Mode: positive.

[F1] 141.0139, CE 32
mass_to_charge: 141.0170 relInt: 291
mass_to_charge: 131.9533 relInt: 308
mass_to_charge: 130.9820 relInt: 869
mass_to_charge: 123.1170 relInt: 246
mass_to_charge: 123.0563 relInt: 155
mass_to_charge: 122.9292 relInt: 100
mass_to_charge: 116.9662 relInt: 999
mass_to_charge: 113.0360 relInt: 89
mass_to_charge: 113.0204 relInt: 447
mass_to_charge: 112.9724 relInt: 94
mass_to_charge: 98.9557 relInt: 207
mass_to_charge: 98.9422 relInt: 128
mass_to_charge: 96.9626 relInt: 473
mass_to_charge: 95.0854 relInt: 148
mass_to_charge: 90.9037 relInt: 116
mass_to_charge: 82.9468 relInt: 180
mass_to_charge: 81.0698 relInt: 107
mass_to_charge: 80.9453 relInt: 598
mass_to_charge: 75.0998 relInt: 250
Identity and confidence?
Reads as inorganic or metal-containing ion. Confidence 0.80. The spectrum may be mixed. Retention time: 3.6 min.

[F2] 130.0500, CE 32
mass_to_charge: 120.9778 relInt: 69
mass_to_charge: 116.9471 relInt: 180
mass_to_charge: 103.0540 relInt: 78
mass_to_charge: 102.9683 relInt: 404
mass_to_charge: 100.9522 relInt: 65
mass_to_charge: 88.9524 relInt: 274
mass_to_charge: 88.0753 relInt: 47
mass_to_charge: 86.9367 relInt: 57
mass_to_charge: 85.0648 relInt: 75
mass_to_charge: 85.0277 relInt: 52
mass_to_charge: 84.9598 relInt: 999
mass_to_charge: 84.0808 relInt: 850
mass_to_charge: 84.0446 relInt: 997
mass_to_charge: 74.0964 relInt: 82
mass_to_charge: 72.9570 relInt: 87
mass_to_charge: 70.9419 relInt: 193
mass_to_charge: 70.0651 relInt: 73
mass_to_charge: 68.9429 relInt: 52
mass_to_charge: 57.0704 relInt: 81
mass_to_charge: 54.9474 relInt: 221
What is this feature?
Ion formula C5H8NO3+; adduct and structure open. Some main peaks are unassigned, so the spectrum may be mixed. The spectrum may be mixed. Retention time: 3.5 min.

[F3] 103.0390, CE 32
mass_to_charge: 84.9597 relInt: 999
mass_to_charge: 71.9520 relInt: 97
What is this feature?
Likely formula C4H6O3 ([M+H]+, ion C4H7O3+). Some main peaks are unassigned, so the spectrum may be mixed. The spectrum may be mixed. Retention time: 3.5 min.

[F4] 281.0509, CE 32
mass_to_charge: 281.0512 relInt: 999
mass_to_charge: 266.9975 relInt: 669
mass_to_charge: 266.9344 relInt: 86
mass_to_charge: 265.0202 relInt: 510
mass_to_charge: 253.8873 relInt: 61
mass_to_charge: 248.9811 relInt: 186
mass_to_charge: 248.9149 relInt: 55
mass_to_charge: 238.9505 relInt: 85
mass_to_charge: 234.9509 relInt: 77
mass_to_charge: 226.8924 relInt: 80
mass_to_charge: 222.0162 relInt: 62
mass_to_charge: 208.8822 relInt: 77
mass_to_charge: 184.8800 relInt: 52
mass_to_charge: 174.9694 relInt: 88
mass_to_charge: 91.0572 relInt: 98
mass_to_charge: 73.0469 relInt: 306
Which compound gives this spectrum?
Reads as siloxane background ion. Confidence 0.95. Retention time: 3.5 min.

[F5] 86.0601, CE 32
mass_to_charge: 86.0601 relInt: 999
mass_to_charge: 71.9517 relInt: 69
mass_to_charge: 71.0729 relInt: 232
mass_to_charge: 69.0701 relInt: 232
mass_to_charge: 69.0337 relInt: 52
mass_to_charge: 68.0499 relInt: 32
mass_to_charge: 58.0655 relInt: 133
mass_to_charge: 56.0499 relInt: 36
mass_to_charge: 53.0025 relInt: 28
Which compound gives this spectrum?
Ion formula C4H8NO+; adduct and structure open. May be an in-source fragment. The spectrum may be mixed. Retention time: 3.5 min.

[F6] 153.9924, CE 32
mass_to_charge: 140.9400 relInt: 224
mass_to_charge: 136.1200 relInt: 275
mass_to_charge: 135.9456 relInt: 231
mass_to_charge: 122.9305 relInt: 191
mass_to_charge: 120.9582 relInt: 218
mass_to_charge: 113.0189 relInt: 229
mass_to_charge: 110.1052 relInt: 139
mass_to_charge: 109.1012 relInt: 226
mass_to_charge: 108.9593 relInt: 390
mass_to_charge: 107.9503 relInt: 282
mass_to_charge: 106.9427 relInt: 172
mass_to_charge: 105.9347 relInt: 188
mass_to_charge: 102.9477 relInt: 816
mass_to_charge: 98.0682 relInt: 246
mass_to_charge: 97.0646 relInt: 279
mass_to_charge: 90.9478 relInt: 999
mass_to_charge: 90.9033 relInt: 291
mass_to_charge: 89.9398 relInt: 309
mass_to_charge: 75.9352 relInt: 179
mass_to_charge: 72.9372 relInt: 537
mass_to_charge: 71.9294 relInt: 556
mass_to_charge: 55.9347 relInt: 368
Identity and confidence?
Reads as inorganic or metal-containing ion. Confidence 0.80. The spectrum may be mixed. Retention time: 3.5 min.

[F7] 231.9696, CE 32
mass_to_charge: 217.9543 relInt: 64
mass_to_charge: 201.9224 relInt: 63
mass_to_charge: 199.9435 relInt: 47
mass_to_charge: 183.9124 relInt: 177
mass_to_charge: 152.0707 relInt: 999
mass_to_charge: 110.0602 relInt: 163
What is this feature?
Reads as inorganic or metal-containing ion. This scan alone may not settle the call. Confidence 0.78. The spectrum may be mixed. Retention time: 3.5 min.

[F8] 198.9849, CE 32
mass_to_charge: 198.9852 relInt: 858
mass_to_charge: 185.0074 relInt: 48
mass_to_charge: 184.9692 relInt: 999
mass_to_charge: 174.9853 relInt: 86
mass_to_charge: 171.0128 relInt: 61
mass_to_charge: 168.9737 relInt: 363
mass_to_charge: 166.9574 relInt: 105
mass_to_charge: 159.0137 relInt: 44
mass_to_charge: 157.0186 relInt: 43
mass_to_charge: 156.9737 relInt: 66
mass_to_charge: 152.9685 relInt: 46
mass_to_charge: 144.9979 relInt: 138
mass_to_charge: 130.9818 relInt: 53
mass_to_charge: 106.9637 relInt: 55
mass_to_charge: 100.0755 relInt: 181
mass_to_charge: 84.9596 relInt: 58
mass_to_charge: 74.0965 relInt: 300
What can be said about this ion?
Reads as inorganic or metal-containing ion. Confidence 0.80. The spectrum may be mixed. Retention time: 3.5 min.

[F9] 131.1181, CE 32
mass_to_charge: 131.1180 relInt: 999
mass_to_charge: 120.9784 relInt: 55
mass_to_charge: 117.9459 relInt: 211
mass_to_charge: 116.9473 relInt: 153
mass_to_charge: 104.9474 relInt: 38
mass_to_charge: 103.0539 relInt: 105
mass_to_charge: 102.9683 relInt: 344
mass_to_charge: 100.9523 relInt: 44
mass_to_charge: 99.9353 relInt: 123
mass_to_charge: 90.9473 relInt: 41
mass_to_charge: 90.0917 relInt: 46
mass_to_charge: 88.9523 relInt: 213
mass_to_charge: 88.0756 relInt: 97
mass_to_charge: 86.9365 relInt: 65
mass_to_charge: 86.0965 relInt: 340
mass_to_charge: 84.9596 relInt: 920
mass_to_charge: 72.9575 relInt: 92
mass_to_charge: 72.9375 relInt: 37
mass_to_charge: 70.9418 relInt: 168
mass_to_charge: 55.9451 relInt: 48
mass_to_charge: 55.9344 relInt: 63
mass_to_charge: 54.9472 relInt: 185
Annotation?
Reads as inorganic or metal-containing ion. Confidence 0.80. The spectrum may be mixed. Retention time: 3.5 min.

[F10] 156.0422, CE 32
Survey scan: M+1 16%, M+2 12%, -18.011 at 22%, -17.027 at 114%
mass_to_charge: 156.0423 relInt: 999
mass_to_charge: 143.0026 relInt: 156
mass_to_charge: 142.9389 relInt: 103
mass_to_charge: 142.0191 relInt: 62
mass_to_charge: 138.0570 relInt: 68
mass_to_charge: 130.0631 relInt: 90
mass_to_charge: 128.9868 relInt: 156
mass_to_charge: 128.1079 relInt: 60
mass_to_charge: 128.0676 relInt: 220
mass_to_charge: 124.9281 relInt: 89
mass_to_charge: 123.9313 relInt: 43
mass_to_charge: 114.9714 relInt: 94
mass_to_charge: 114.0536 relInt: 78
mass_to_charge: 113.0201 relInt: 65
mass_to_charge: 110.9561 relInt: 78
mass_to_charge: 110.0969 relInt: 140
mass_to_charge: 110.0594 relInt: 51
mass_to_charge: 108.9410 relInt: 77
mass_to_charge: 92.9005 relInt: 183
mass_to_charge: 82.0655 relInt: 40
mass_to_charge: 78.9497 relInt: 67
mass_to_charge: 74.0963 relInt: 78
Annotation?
Formula: undetermined. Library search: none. Retention time: 3.5 min.

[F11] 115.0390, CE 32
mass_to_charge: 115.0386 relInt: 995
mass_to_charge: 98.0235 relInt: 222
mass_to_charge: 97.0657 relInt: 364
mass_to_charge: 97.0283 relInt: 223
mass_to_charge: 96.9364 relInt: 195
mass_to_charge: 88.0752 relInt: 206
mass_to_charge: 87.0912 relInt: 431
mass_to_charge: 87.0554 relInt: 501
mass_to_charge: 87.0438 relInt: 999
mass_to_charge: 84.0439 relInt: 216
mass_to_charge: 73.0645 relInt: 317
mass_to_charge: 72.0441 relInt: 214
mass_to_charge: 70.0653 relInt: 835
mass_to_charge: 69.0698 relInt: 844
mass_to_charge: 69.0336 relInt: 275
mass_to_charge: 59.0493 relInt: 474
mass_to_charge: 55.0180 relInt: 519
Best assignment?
Losses from the precursor: CO to 87.0438, C2H4O2 to 55.0180. By mass alone: 97.0283 C5H5O2+, 87.0438 C4H7O2+, 69.0336 C4H5O+, 59.0493 C3H7O+, 55.0180 C3H3O+. Formula: undetermined. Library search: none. The spectrum may be mixed. Retention time: 3.5 min.

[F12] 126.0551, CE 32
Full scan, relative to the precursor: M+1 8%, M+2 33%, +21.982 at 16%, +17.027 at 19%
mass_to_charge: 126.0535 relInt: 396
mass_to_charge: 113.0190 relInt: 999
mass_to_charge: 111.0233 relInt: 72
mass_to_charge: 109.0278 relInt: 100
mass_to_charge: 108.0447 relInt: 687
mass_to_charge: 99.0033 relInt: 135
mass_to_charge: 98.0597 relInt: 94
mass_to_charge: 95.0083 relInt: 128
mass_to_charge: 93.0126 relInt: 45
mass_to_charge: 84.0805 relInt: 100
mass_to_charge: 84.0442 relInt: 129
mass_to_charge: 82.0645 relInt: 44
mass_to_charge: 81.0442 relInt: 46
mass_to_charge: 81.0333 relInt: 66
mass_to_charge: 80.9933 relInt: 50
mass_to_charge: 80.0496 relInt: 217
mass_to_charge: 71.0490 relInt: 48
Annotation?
Tentative composition C6H8NO2+. Retention time: 3.5 min.

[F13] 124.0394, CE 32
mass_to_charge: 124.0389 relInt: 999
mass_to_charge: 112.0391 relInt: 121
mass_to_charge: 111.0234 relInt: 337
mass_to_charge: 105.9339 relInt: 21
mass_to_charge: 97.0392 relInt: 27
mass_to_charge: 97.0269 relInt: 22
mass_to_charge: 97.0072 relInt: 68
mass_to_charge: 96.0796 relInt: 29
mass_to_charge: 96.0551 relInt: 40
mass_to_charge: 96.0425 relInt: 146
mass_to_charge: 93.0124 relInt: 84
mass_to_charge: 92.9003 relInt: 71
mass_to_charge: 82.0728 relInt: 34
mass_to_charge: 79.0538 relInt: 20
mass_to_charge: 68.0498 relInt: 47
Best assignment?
Tentative composition C6H6NO2+. This spectrum alone may not be enough to confirm it. The spectrum may be mixed. Retention time: 3.6 min.

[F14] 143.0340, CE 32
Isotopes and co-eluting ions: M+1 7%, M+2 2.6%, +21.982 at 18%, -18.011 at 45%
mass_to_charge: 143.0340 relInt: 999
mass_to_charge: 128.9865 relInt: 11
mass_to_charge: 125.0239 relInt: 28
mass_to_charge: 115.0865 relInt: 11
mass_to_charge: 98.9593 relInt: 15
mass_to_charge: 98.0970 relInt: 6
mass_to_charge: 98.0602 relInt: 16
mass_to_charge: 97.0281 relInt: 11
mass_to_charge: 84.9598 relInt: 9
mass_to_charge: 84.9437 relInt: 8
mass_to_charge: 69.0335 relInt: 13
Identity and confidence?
Likely formula C6H6O4 ([M+H]+, ion C6H7O4+). Retention time: 3.5 min.

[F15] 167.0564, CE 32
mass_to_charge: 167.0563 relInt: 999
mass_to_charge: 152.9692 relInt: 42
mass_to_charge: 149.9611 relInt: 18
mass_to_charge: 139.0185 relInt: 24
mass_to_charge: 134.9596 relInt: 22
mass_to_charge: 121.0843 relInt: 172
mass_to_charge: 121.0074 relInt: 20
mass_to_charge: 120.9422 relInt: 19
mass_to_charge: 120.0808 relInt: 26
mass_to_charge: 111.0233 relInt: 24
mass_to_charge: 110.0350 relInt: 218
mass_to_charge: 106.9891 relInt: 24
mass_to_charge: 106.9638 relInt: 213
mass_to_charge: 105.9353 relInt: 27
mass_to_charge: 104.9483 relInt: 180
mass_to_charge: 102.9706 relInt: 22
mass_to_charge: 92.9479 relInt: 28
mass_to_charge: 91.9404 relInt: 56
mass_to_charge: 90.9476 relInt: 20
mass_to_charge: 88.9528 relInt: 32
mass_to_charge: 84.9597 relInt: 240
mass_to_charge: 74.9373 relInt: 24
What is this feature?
Reads as inorganic or metal-containing ion. Confidence 0.80. The spectrum may be mixed. Retention time: 3.5 min.

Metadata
Organism or sample type: Homo sapiens
Instrument: Thermo Q Exactive HF-X Orbitrap
Preparation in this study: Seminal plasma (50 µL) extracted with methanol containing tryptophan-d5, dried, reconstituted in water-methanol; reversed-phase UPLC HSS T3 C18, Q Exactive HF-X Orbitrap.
Run type: standard
Material: NIST SRM 1950 blood plasma
Run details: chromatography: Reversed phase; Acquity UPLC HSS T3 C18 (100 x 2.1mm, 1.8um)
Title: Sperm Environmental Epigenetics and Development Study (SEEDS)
